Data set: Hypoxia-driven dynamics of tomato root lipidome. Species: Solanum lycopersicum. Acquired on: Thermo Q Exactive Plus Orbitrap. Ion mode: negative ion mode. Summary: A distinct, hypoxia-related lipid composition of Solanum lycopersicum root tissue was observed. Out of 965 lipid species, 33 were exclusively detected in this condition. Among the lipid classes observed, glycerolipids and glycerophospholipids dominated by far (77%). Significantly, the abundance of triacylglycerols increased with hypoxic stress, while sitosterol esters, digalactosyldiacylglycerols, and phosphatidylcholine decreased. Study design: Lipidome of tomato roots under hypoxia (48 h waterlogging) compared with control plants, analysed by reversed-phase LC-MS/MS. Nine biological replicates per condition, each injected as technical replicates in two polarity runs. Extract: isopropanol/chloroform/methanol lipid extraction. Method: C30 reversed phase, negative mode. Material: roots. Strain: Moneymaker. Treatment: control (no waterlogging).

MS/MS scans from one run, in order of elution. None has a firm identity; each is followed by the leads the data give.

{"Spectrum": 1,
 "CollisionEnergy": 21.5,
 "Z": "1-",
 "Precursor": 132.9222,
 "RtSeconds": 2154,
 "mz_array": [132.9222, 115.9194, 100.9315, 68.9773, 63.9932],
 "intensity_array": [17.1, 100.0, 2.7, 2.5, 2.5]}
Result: Reads as inorganic or metal-containing ion. A better scan would help confirm this.

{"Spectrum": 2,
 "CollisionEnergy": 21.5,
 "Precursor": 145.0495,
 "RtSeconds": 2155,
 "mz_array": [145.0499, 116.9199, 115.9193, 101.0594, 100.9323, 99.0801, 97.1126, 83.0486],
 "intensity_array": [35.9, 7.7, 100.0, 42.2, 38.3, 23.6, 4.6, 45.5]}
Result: Reads as inorganic or metal-containing ion. A better scan would help confirm this. The spectrum may be mixed.

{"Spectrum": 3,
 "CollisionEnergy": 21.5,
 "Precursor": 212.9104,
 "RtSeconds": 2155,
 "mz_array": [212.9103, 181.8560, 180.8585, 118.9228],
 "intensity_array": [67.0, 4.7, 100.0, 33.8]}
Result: Reads as inorganic or metal-containing ion. The spectrum may be mixed.

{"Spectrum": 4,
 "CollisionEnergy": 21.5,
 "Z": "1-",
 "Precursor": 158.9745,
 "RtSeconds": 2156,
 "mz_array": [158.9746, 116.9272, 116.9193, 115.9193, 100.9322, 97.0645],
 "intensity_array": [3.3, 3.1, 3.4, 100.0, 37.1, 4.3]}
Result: Reads as inorganic or metal-containing ion.

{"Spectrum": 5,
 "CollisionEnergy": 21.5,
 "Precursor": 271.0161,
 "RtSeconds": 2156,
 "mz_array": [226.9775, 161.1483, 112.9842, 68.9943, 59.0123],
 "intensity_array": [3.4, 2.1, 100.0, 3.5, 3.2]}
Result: Reads as inorganic or metal-containing ion. A better scan would help confirm this.

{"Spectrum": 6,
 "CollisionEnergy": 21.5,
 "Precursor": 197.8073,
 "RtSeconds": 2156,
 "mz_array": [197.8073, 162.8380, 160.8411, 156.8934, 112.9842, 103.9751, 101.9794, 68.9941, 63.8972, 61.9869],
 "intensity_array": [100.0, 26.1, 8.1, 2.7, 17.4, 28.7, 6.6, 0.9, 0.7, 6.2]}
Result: Reads as inorganic or metal-containing ion.

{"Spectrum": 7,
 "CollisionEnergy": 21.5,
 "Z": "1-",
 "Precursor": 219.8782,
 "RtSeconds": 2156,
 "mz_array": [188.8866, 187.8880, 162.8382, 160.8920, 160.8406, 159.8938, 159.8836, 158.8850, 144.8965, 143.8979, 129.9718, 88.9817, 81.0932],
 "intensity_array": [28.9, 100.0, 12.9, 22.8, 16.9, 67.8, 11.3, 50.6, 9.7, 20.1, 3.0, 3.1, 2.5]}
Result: Reads as inorganic or metal-containing ion.

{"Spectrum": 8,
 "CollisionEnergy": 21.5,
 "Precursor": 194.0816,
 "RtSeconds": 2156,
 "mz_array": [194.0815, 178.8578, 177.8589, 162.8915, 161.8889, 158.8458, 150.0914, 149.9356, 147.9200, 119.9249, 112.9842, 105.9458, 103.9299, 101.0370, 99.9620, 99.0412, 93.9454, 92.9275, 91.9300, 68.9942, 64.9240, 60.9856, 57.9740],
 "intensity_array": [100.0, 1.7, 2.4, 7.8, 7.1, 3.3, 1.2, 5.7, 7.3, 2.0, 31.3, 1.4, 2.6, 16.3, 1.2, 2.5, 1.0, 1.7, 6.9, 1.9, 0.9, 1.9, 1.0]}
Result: Reads as inorganic or metal-containing ion. A better scan would help confirm this.

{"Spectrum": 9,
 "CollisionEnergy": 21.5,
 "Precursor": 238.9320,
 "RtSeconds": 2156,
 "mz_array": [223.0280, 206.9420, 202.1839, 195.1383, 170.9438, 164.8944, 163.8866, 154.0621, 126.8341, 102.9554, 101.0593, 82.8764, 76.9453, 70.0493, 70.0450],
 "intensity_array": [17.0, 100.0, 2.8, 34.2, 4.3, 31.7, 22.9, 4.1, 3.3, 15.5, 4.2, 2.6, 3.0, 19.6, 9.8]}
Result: Reads as inorganic or metal-containing ion.

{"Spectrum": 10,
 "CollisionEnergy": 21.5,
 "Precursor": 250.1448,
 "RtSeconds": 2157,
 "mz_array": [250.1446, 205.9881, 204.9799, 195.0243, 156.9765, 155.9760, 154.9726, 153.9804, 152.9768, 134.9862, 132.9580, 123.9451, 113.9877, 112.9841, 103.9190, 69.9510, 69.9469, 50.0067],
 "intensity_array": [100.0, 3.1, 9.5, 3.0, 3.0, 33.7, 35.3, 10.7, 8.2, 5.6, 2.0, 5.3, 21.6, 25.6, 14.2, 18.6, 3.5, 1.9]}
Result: Reads as inorganic or metal-containing ion. The spectrum may be mixed.

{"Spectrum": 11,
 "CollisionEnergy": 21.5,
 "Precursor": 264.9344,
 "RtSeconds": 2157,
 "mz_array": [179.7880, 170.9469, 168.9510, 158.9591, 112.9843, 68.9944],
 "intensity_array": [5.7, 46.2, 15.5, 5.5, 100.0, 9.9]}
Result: Reads as inorganic or metal-containing ion.

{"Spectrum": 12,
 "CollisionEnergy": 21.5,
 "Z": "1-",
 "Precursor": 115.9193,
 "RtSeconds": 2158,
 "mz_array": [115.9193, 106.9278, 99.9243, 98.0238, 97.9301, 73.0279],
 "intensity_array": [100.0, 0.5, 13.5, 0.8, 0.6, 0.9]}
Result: Reads as inorganic or metal-containing ion.

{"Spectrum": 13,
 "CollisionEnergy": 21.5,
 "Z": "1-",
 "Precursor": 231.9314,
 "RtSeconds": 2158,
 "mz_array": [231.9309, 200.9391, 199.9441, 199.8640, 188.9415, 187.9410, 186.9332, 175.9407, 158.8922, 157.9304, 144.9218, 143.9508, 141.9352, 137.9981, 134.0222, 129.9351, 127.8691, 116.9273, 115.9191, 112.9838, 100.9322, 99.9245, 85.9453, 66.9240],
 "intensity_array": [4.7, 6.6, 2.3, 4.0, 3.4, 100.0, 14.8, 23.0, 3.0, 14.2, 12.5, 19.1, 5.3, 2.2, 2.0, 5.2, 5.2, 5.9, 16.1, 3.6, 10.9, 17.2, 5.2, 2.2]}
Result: Reads as inorganic or metal-containing ion.

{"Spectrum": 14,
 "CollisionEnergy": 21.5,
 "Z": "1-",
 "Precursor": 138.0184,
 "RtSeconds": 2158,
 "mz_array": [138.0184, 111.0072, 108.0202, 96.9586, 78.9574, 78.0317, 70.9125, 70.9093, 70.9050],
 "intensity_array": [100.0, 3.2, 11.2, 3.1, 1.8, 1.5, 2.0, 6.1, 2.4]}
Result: Reads as inorganic or metal-containing ion. A better scan would help confirm this.

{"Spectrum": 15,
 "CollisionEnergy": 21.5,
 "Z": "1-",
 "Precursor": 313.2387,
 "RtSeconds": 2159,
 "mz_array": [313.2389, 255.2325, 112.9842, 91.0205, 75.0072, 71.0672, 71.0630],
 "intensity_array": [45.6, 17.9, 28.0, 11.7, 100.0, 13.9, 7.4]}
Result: Ion C18H33O4-, likely [M-H]- of C18H34O4; structure open. Much of the strong signal is not assigned to this ion.

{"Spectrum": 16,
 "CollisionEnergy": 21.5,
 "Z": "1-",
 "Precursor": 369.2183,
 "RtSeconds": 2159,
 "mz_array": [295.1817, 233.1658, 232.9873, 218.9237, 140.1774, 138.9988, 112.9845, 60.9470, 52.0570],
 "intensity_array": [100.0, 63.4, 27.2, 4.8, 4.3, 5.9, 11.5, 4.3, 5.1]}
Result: Candidate ion formulas, none certain: C22H29N2O3-, score 0.73. If right, neutral C22H30N2O3, [M-H]-. If C22H29N2O3-: peaks explained: 295.1817 C19H23N2O-, 233.1658 C14H21N2O-.

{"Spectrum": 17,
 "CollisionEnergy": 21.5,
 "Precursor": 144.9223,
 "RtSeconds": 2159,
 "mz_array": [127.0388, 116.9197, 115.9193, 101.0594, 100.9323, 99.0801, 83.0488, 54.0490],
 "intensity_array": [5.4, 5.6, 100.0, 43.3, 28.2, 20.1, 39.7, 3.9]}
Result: Reads as inorganic or metal-containing ion.

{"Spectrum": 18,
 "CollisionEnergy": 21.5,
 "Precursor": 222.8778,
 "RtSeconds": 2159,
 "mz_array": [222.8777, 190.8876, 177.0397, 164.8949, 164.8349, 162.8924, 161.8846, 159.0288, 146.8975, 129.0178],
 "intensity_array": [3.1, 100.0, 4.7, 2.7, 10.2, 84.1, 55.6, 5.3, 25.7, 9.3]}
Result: Reads as inorganic or metal-containing ion.

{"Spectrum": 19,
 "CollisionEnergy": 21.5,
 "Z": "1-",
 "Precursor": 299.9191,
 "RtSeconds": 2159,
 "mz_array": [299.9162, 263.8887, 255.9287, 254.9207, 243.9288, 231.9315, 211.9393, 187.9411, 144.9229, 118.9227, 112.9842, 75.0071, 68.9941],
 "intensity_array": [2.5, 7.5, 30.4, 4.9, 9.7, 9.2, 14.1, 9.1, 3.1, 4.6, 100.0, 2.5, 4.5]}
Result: Reads as inorganic or metal-containing ion.
